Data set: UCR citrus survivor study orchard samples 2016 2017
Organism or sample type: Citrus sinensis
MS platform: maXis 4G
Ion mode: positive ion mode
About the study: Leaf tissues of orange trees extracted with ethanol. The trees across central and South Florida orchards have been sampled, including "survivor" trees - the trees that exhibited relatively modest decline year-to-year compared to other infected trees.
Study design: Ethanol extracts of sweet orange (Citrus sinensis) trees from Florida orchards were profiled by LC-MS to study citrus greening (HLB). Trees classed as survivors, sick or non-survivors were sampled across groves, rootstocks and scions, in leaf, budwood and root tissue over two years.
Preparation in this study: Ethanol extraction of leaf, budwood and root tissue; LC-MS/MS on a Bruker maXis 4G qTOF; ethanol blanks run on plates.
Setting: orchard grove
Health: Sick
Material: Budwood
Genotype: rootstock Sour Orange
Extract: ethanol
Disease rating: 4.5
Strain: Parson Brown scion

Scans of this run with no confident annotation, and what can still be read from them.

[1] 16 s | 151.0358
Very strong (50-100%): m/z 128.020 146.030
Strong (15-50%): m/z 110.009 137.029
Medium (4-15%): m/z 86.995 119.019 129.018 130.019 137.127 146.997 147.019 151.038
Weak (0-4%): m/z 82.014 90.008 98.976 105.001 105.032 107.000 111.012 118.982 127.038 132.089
Probably not a sample metabolite as such: magnesium adduct ion, MgC5H7N2O2+.

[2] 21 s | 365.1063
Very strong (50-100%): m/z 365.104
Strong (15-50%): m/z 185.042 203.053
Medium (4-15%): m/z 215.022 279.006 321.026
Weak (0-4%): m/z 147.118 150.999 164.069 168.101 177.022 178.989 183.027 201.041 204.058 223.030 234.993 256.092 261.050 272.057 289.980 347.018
Composition C12H22NaO11+; not identified further. A better scan would help confirm this.

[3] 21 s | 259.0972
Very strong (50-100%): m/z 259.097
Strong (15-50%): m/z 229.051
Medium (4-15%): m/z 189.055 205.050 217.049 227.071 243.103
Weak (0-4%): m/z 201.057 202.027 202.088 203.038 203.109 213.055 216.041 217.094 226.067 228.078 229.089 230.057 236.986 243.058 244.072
Likely formula C15H14O4 ([M+H]+, ion C15H15O4+).
Peak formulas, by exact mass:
  189.055 = C11H9O3+ (C4H6O lost)
  205.050 = C11H9O4+ (C4H6 lost)
  213.055 = C13H9O3+ (C2H6O lost)
  217.049 = C12H9O4+ (C3H6 lost)
  227.071 = C14H11O3+ (CH4O lost)
  229.051 = C13H9O4+ (C2H6 lost)
  259.097 = C15H15O4+ (precursor)
Candidates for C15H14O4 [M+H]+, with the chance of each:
  Xanthoxyletin, COc1c2c(cc3oc(=O)ccc13)OC(C)(C)C=C2, p=24%
  5-Methoxyseselin, COc1cc2c(c3oc(=O)ccc13)C=CC(C)(C)O2, p=7%
  not listed, p=69%

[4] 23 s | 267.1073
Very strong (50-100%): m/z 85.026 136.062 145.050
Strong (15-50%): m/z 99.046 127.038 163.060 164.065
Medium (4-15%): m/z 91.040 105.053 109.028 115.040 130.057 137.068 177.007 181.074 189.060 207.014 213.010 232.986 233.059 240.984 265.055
Composition C10H19O8+; not identified further. A better scan would help confirm this. Much of the strong signal is not assigned to this ion.

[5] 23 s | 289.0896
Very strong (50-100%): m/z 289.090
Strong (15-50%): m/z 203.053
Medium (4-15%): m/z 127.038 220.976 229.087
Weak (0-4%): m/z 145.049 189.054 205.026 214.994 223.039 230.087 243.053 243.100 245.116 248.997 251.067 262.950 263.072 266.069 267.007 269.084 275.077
Composition C10H18NaO8+; not identified further. A better scan would help confirm this.

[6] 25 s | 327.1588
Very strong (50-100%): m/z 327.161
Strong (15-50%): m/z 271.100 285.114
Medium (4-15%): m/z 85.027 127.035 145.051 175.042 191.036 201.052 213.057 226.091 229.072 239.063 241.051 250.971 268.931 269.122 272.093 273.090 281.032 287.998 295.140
Tentative composition C20H23O4+.

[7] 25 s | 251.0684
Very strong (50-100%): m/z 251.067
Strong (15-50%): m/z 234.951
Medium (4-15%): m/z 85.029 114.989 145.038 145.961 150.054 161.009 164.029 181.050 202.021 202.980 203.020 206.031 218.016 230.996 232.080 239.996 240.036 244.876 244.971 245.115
Composition C14H12NaO3+; not identified further. Another ion of the same compound would help confirm this.

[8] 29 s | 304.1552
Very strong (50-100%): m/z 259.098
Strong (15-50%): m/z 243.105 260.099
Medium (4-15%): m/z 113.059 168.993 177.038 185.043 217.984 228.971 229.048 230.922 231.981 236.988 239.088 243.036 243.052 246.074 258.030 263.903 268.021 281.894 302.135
Composition C17H22NO4+; not identified further. A better scan would help confirm this.
Peak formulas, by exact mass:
  113.059 = C6H9O2+
  246.074 = C13H12NO4+ (C4H10 lost)
  259.098 = C15H15O4+ (C2H7N lost)

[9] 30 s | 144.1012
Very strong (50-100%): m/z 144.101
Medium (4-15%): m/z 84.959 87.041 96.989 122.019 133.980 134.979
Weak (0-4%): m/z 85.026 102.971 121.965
Tentative composition C7H14NO2+. A better scan would help confirm this.

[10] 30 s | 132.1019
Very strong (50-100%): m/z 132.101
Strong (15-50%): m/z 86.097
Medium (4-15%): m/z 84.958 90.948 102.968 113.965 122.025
Composition C6H14NO2+; not identified further. A better scan would help confirm this.

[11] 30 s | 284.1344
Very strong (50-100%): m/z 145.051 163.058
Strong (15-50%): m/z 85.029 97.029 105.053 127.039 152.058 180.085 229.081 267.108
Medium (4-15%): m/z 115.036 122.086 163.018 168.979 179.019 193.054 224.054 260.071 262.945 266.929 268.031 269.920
Tentative composition C10H22NO8+. A better scan would help confirm this.

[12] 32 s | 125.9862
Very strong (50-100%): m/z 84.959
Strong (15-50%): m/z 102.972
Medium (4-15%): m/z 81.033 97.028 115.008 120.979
Probably not a sample metabolite as such: calcium adduct ion, CaC3H4NO2+.

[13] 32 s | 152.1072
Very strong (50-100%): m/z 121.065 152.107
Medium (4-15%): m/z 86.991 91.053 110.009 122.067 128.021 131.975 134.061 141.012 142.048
Composition C9H14NO+; not identified further. A better scan would help confirm this.
Peak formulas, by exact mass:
  91.053 = C7H7+ (C2H7NO lost)
  121.065 = C8H9O+ (CH5N lost)
  152.107 = C9H14NO+ (precursor)

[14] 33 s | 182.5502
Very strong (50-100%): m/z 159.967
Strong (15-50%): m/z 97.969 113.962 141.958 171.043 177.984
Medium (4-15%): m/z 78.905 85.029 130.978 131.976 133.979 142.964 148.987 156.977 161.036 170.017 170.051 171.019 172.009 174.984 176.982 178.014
Reads as inorganic or metal-containing ion. A better scan would help confirm this.

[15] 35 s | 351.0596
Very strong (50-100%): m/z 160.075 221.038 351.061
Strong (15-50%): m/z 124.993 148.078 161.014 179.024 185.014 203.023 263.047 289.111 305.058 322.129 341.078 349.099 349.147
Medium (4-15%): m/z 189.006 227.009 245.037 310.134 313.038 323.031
Losses from the precursor: C6H10O5 to 189.006.

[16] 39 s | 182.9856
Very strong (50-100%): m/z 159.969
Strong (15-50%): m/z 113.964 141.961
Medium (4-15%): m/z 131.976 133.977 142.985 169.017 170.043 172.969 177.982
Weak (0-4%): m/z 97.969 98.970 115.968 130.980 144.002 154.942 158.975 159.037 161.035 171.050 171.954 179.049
Reads as inorganic or metal-containing ion.

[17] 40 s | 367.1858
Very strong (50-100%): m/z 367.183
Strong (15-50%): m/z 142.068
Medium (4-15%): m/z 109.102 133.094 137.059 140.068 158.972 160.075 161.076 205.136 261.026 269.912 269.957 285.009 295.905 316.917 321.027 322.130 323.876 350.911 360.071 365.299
Composition C18H27N2O6+; not identified further. A better scan would help confirm this.

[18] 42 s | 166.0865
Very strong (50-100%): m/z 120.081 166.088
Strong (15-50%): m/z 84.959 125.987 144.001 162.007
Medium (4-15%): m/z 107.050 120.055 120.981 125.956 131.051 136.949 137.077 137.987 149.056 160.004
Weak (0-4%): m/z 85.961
Losses from the precursor: CH2O2 to 120.081. By mass alone: 120.081 C8H10N+, 107.050 C7H7O+. Formula candidates: C9H12NO2+ (score 0.22, explains 22%). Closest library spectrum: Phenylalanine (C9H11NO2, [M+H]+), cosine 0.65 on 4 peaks; too weak to name it.

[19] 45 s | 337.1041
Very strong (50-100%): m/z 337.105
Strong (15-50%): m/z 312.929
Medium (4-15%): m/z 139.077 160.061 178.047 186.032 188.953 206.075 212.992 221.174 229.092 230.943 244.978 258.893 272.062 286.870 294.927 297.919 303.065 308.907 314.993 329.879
Tentative composition C18H18NaO5+. Another ion of the same compound would help confirm this.

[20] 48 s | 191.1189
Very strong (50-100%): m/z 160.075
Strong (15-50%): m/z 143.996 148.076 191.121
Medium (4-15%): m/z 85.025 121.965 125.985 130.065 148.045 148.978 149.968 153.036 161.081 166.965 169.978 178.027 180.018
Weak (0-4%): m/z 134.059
Likely N-Methylserotonin, CNCCc1c[nH]c2ccc(O)cc12 (C11H14N2O, [M+H]+). Class: Indoles and derivatives. A better scan would help confirm this.
Peak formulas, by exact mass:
  130.065 = C9H8N+ indolylmethyl (quinolinium)
  148.076 = C9H10NO+ (C2H5N lost)
  160.075 = C10H10NO+ (CH5N lost)
Candidates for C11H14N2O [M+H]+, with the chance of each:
  N-Methylserotonin, CNCCc1c[nH]c2ccc(O)cc12, p=73%
  not listed, p=27%

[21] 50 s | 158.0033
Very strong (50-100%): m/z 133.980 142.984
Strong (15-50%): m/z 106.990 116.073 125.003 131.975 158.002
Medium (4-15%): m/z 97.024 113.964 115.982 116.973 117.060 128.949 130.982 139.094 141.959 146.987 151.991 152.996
Reads as inorganic or metal-containing ion.

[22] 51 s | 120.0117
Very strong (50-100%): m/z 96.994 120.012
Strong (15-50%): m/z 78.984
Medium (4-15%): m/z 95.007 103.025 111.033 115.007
Reads as inorganic or metal-containing ion. A better scan would help confirm this.
